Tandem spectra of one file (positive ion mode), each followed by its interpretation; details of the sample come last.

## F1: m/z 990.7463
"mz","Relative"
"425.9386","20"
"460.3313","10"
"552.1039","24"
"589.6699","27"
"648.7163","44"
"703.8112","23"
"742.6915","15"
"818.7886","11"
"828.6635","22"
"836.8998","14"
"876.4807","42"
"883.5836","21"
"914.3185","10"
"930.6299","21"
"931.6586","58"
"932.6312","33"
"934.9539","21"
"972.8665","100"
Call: Tentative composition C54H104NO14+. This ion alone may not settle the call. RT 3606 s.

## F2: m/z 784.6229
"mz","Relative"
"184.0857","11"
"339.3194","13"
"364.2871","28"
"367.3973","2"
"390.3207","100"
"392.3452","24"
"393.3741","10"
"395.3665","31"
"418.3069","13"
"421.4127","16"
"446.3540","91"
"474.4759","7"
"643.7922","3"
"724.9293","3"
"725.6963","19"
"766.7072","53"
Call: The ion is C45H87NO7P+. A better scan would help confirm this. RT 3743 s.

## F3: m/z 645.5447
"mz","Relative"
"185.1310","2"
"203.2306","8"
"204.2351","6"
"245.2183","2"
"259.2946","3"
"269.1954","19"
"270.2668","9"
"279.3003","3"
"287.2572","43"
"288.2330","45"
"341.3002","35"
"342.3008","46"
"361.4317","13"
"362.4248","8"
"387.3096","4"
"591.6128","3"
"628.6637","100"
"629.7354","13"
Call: Tentative composition C41H73O5+. Much of the strong signal is not assigned to this ion. RT 3615 s.

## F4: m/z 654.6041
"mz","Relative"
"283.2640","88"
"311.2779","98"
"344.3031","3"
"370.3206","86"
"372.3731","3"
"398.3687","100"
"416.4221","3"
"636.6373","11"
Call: Tentative composition C40H80NO5+. A better scan would help confirm this. RT 3748 s.

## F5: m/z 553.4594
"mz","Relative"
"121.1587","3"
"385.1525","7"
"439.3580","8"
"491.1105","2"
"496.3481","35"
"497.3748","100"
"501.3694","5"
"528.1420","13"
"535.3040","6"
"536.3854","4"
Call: The ion is C35H62NaO3+. This ion alone may not settle the call. RT 3638 s.

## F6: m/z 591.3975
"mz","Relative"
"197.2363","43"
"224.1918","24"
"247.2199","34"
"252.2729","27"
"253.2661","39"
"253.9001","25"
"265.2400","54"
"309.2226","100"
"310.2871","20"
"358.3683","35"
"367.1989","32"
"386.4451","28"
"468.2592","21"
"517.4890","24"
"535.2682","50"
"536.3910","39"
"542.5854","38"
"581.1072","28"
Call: The ion is C38H56O3P+. A better scan would help confirm this. RT 3701 s.

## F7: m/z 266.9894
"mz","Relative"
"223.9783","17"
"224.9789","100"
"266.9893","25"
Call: Reads as inorganic or metal-containing ion. RT 3656 s.

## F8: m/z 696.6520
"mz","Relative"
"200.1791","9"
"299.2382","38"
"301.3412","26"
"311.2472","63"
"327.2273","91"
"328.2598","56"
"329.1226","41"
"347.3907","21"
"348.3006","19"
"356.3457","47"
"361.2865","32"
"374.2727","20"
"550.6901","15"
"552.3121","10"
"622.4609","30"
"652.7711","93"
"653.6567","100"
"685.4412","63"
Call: Tentative composition C43H86NO5+. RT 3680 s.

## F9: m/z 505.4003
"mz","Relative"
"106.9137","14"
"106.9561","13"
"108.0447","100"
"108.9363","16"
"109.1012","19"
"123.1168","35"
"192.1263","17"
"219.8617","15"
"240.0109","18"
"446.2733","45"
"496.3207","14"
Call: Fragments with one fitting formula: 123.1168 C9H15+, 109.1012 C8H13+, 108.0447 C6H6NO+. RT 3675 s.

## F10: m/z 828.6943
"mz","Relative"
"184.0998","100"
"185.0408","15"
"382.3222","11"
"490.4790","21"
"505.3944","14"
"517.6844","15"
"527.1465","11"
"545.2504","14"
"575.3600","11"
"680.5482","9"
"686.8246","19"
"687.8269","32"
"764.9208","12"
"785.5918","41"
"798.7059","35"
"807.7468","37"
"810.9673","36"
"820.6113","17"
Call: Tentative composition C48H94NO9+. This ion alone may not settle the call. Much of the strong signal is not assigned to this ion. RT 3681 s.

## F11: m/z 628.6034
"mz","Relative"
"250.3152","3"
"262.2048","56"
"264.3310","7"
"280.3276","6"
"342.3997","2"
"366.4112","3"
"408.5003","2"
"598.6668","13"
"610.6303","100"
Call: The ion is C42H78NO2+. A better scan would help confirm this. Much of the strong signal is not assigned to this ion. RT 3644 s.

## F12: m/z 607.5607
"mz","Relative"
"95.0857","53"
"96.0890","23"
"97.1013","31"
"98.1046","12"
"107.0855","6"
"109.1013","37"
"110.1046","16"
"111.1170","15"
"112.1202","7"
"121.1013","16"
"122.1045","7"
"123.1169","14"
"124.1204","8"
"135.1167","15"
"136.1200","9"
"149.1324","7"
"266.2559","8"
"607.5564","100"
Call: Fragments with one fitting formula: 149.1324 C11H17+, 135.1167 C10H15+, 123.1169 C9H15+, 121.1013 C9H13+, 111.1170 C8H15+, 109.1013 C8H13+, 107.0855 C8H11+, 97.1013 C7H13+, 95.0857 C7H11+. RT 3743 s.

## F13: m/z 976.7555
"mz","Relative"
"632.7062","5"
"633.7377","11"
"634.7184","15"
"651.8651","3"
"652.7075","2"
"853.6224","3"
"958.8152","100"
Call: Tentative composition C54H104NO13+. The selected precursor is its M+2 isotope peak. RT 3656 s.

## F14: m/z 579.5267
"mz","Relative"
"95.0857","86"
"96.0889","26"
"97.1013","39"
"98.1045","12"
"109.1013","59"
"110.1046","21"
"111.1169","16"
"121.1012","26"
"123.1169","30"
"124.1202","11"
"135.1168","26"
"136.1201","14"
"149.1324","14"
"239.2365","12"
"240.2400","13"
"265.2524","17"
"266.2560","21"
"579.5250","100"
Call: Fragments with one fitting formula: 149.1324 C11H17+, 135.1168 C10H15+, 123.1169 C9H15+, 121.1012 C9H13+, 111.1169 C8H15+, 109.1013 C8H13+, 97.1013 C7H13+, 95.0857 C7H11+. RT 3590 s.

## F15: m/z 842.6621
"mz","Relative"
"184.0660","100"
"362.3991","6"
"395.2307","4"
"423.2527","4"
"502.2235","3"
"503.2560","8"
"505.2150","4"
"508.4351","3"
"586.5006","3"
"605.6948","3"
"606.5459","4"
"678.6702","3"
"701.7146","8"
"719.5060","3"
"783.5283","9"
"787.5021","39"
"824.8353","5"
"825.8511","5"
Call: Tentative composition C48H93NO8P+. A better scan would help confirm this. RT 3682 s.

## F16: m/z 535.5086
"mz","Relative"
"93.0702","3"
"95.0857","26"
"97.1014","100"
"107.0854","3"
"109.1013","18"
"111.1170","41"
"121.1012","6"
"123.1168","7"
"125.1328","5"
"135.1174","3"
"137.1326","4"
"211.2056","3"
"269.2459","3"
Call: Tentative composition C35H67O3+. RT 3576 s.
Fragment ions: m/z 95.0857 C7H11+; m/z 97.1014 C7H13+; m/z 109.1013 C8H13+; m/z 111.1170 C8H15+; m/z 121.1012 C9H13+; m/z 123.1168 C9H15+; m/z 125.1328 C9H17+; m/z 137.1326 C10H17+

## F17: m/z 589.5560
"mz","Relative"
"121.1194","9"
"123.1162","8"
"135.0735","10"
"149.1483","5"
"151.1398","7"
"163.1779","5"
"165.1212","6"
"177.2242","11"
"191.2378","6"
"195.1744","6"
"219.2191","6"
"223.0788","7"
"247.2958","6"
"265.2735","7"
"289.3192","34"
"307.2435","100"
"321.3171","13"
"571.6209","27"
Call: Tentative composition C39H73O3+. RT 3747 s.

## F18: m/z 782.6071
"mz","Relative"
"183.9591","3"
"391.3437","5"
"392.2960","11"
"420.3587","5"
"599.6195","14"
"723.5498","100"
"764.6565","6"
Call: Tentative composition C45H85NO7P+. A better scan would help confirm this. RT 3705 s.

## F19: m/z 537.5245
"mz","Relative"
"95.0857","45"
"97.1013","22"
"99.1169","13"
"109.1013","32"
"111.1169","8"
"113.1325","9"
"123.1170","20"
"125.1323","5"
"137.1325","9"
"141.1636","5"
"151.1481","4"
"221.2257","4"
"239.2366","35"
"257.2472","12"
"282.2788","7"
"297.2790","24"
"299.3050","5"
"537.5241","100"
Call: Formula candidates: C35H69O3+ 0.87. If right, neutral C35H68O3, [M+H]+. If C35H69O3+: peaks explained: 297.2790 C19H37O2+, 257.2472 C16H33O2+, 239.2366 C16H31O+, 221.2257 C16H29+, 151.1481 C11H19+, 141.1636 C10H21+, 137.1325 C10H17+, 125.1323 C9H17+, 123.1170 C9H15+, 113.1325 C8H17+, 111.1169 C8H15+, 109.1013 C8H13+, 99.1169 C7H15+, 97.1013 C7H13+, 95.0857 C7H11+. RT 3717 s.

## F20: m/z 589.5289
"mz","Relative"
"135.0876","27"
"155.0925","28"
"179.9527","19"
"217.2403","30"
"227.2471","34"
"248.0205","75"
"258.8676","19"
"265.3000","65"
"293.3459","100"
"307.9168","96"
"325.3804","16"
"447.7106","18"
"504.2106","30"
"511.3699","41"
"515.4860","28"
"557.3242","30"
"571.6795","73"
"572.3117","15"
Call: Tentative composition C37H69N2O3+. This ion alone may not settle the call. RT 3631 s.

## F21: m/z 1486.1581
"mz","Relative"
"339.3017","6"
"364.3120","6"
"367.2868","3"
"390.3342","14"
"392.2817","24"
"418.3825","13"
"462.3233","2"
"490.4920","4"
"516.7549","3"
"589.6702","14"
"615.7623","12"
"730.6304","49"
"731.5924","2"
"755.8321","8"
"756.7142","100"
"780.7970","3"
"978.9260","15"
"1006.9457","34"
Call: Tentative composition C82H164N2NaO14P2+. This ion alone may not settle the call. Much of the strong signal is not assigned to this ion. RT 3579 s.

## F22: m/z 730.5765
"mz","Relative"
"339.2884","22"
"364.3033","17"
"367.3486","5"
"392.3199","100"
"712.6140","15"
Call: Tentative composition C41H81NO7P+. Likely class: Glycerophospholipids. RT 3588 s.
Fragment ions: m/z 339.2884 C21H39O3+

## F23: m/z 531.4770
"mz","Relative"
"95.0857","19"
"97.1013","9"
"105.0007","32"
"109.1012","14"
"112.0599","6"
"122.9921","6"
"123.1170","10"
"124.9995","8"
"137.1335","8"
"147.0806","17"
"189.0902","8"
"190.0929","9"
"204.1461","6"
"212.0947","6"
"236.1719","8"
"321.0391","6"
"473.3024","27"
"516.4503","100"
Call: Tentative composition C35H63O3+. This ion alone may not settle the call. RT 3640 s.

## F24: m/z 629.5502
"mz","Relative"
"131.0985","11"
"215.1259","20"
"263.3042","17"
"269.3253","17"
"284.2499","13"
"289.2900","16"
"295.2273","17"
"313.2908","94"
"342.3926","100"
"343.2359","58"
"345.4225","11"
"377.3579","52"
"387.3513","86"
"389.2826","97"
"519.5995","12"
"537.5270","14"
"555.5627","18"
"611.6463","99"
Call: The ion is C41H73O4+. A better scan would help confirm this. Much of the strong signal is not assigned to this ion. RT 3613 s.

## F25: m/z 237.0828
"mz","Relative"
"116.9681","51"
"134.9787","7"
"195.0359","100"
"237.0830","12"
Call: Probably not a sample metabolite as such: calcium adduct ion, CaC8H21O3S+. RT 3656 s.

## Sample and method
Organism or sample type: Homo sapiens
MS platform: LTQ Orbitrap Velos
Method: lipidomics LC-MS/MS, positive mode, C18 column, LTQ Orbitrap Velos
Strain: Calu-3
Extract: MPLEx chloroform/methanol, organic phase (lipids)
Time: 12 h
Treatment: mock infection
Material: cultured lung cells, lipid extract
Project: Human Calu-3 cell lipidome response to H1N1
Tags: omics, lipidomics, H7N9
